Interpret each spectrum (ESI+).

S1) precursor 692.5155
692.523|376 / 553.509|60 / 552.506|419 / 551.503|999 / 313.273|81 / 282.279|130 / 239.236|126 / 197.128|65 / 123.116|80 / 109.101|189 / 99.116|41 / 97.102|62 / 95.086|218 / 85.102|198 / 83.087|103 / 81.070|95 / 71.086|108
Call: Tentatively the lipid PE 32:0 (C37H74NO8P, [M+H]+). (p = 0.64). Retention time: 19.0 min.
Peak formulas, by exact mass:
- 71.086 C5H11+
- 81.070 C6H9+
- 83.087 C6H11+
- 85.102 C6H13+
- 95.086 C7H11+
- 97.102 C7H13+
- 99.116 C7H15+
- 109.101 C8H13+
- 123.116 C9H15+
- 239.236 C16H31O+
- 282.279 C18H36NO+
- 313.273 C19H37O3+
- 551.503 C35H67O4+ loss of C2H8NO4P
- 692.523 precursor

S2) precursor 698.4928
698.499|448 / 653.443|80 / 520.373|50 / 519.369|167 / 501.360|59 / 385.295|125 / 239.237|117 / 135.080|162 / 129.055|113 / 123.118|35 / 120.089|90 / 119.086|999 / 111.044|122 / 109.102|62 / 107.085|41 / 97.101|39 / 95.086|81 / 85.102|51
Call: Low-mass fragments fit 119.086 C9H11+, 109.102 C8H13+, 95.086 C7H11+, 85.102 C6H13+. Formula: undetermined. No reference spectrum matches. Retention time: 19.1 min.

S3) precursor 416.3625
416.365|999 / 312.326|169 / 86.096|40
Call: Likely formula C25H50ClNO ([M+H]+, ion C25H51ClNO+). A better scan would help confirm this. (p = 0.90). Retention time: 19.2 min.
Peak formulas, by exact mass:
- 86.096 C5H12N+
- 312.326 C20H42NO+ loss of C5H9Cl
- 416.365 precursor
Candidates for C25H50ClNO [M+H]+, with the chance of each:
- CCCCCCCCCCCCCCCCCCCC(=O)NCCCCCCl (in silico) (0.17)
- something else (0.83)

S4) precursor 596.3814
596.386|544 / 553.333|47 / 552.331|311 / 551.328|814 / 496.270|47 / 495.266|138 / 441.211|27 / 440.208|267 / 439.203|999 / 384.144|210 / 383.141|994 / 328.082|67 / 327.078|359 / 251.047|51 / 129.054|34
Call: Formula candidates: C29H60NO7P2+ 0.08. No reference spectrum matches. Retention time: 19.3 min.

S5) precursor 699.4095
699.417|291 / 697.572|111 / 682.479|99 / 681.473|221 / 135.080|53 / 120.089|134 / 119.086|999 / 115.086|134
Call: Low-mass fragments fit 119.086 C9H11+, 115.086 C5H11N2O+. Formula: undetermined. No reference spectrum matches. Retention time: 20.1 min.

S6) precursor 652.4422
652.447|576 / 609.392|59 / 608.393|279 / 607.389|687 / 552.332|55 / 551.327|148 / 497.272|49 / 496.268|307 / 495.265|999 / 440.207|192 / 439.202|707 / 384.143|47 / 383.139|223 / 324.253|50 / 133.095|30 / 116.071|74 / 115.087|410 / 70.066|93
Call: Low-mass fragments fit 116.071 C5H10NO2+, 115.087 C5H11N2O+, 70.066 C4H8N+. Formula: undetermined. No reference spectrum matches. Retention time: 20.5 min.

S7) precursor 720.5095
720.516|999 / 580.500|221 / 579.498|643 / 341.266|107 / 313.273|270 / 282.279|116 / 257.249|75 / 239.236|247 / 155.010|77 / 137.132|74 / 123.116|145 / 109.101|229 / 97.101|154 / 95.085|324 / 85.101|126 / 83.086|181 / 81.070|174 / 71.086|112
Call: Ion formula probably C38H75NO9P+. (p = 0.57). Retention time: 22.0 min.
Peak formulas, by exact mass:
- 71.086 C5H11+
- 81.070 C6H9+
- 83.086 C6H11+
- 85.101 C6H13+
- 95.085 C7H11+
- 97.101 C7H13+
- 109.101 C8H13+
- 123.116 C9H15+
- 137.132 C10H17+
- 155.010 C3H8O5P+
- 239.236 C16H31O+
- 257.249 C16H33O2+
- 282.279 C18H36NO+
- 313.273 C19H37O3+
- 341.266 C20H37O4+
- 579.498 C36H67O5+ loss of C2H8NO4P
- 720.516 precursor

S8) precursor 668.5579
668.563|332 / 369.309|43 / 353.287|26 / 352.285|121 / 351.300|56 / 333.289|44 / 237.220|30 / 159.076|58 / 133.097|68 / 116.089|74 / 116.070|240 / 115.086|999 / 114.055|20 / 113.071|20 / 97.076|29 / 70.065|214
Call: Ion formula probably C39H75N2O6+. The selected precursor is its M+1 isotope peak. (p = 0.65). Retention time: 22.5 min.

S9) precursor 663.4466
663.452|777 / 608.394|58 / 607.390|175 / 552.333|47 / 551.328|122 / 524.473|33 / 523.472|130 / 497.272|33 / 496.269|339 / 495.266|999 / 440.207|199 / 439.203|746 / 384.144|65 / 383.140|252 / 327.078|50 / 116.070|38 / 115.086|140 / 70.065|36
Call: [M+H]+ of C42H63O4P, probably Tris(2,4-di-tert-butylphenyl)phosphate, CC(C)(C)c1ccc(OP(=O)(Oc2ccc(C(C)(C)C)cc2C(C)(C)C)Oc2ccc(C(C)(C)C)cc2C(C)(C)C)c(C(C)(C)C)c1. (p = 0.82). Retention time: 22.7 min.
Peak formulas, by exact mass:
- 383.140 C22H24O4P+
- 439.203 C26H32O4P+
- 495.266 C30H40O4P+ loss of C12H24
- 551.328 C34H48O4P+ loss of C8H16
- 607.390 C38H56O4P+ loss of C4H8
- 663.452 precursor
Candidates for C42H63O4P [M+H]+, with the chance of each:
- Tris(2,4-di-tert-butylphenyl)phosphate, CC(C)(C)c1ccc(OP(=O)(Oc2ccc(C(C)(C)C)cc2C(C)(C)C)Oc2ccc(C(C)(C)C)cc2C(C)(C)C)c(C(C)(C)C)c1 (0.82)
- something else (0.18)

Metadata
Species: Burkholderia
MS platform: impact
Time: 48 h
Medium: LB
Extract: ethyl acetate
Study: Burkholderia trimethoprim LB
Accession: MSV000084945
